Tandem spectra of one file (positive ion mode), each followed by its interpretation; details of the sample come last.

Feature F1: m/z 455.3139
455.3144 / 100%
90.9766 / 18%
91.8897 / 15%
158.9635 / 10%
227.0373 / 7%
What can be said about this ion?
The ion is C27H44NaO4+. Another ion of the same compound would help confirm this. tR 838 s.

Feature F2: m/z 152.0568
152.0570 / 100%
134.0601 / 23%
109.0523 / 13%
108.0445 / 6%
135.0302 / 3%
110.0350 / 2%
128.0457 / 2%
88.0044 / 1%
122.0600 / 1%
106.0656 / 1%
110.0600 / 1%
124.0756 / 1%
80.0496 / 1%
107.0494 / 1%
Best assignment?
The ion is C5H6N5O+. tR 41 s.

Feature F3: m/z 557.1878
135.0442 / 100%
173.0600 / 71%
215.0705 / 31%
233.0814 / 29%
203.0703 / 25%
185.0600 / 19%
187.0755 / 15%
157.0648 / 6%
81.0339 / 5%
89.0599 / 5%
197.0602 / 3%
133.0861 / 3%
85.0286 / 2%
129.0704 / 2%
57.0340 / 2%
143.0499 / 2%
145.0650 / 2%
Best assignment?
Tentative composition C25H33O14+. Estimated probability 0.84. tR 407 s.
Annotated peaks: 233.0814 C13H13O4+; 215.0705 C13H11O3+; 203.0703 C12H11O3+; 187.0755 C12H11O2+; 185.0600 C12H9O2+; 173.0600 C11H9O2+; 157.0648 C11H9O+; 135.0442 C8H7O2+; 89.0599 C4H9O2+; 81.0339 C5H5O+

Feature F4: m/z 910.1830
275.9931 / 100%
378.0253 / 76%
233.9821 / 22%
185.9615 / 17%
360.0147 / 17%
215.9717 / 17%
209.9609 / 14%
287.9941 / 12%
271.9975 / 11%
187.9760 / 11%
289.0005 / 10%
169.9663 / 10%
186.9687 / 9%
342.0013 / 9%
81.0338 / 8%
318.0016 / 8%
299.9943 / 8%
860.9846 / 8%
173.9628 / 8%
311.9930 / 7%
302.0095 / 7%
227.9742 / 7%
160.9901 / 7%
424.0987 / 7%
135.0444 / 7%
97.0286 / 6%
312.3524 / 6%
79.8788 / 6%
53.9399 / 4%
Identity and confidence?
Low-mass fragments fit 97.0286 C5H5O2+, 81.0338 C5H5O+. No formula scored well. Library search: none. tR 368 s.

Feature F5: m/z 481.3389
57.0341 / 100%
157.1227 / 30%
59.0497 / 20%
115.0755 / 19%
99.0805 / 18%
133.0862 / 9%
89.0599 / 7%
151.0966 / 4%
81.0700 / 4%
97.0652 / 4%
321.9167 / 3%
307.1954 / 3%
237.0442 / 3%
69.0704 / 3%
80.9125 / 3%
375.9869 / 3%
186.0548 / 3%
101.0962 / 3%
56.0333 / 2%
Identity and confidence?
Tentative composition C24H49O9+. Estimated probability 0.62. tR 527 s.
Annotated peaks: 157.1227 C9H17O2+; 151.0966 C6H15O4+; 133.0862 C6H13O3+; 115.0755 C6H11O2+; 99.0805 C6H11O+; 89.0599 C4H9O2+; 81.0700 C6H9+; 59.0497 C3H7O+; 57.0341 C3H5O+

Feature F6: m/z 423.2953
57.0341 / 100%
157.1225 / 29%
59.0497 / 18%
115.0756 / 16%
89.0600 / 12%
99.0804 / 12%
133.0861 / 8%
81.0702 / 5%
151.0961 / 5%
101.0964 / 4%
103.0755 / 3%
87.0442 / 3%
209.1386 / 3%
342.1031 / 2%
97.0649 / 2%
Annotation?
C21H43O8+; most likely C21H42O8 as [M+H]+. No structure assigned. Class: Organooxygen compounds. Estimated probability 0.74. tR 484 s.
Chance of each structure for C21H42O8 [M+H]+: C=CCOCC(C)OCC(C)OCC(C)OCC(C)OCCOCCOCCO (in silico) (0.15); not listed (0.85)
Annotated peaks: 157.1225 C9H17O2+; 151.0961 C6H15O4+; 133.0861 C6H13O3+; 115.0756 C6H11O2+; 99.0804 C6H11O+; 89.0600 C4H9O2+; 81.0702 C6H9+; 59.0497 C3H7O+; 57.0341 C3H5O+

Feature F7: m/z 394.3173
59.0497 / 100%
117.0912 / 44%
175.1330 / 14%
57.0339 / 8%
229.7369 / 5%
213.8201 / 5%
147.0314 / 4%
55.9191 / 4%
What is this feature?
Candidate ion formulas, none certain: C20H44NO6+ 0.72. Top candidate: [M+NH4]+ of C20H40O6. If C20H44NO6+: main product ions: 175.1330 C9H19O3+, 117.0912 C6H13O2+, 59.0497 C3H7O+, 57.0339 C3H5O+. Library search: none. tR 572 s.

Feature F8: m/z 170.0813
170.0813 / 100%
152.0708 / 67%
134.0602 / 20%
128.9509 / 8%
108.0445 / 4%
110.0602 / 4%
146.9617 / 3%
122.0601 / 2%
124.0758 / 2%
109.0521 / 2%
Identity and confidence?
[M+H]+ of C8H11NO3, probably pyridoxine, Cc1ncc(CO)c(CO)c1O. Class: Pyridines and derivatives. Estimated probability 0.78. tR 37 s.
Chance of each structure for C8H11NO3 [M+H]+: pyridoxine, Cc1ncc(CO)c(CO)c1O (0.78); not listed (0.22)
Annotated peaks: 170.0813 C8H12NO3+ precursor; 152.0708 C8H10NO2+ (H2O lost); 134.0602 C8H8NO+ (2 H2O lost); 110.0602 C6H8NO+ (C2H4O2 lost); 108.0445 C6H6NO+ (C2H6O2 lost)

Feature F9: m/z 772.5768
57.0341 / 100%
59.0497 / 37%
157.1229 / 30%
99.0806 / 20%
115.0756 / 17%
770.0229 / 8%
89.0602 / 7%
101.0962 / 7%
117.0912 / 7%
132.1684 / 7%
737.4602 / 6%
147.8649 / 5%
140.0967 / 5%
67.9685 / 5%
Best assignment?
C39H82NO13+; most likely C39H78O13 as [M+NH4]+. No structure assigned. Estimated probability 0.81. tR 663 s.
Chance of each structure for C39H78O13 [M+NH4]+: C=CCOCC(C)OCC(C)OCC(C)OCC(C)OCC(C)OCC(C)OCC(C)OCC(C)OCC(C)OCC(C)OCC(C)OCC(C)O (in silico) (0.13); C=CCOC(C)COC(C)COC(C)COC(C)COC(C)COC(C)COC(C)COC(C)COC(C)COC(C)COC(C)COC(C)CO (in silico) (0.06); not listed (0.81)
Annotated peaks: 157.1229 C9H17O2+; 117.0912 C6H13O2+; 115.0756 C6H11O2+; 101.0962 C6H13O+; 99.0806 C6H11O+; 89.0602 C4H9O2+; 59.0497 C3H7O+; 57.0341 C3H5O+

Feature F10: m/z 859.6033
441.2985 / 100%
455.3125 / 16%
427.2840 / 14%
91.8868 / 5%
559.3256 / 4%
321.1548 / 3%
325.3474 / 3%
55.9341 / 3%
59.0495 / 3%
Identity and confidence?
Tentative composition C52H84NaO8+. A better scan would help confirm this. Estimated probability 0.74. tR 787 s.
Annotated peaks: 455.3125 C27H44NaO4+; 441.2985 C26H42NaO4+

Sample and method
MS platform: Q Exactive
Sample metadata: extract: methanol-water 1:1; material: Buns; method: reverse phase C18, positive ESI, Q Exactive
Project: Burger ingredients common human diet
Repository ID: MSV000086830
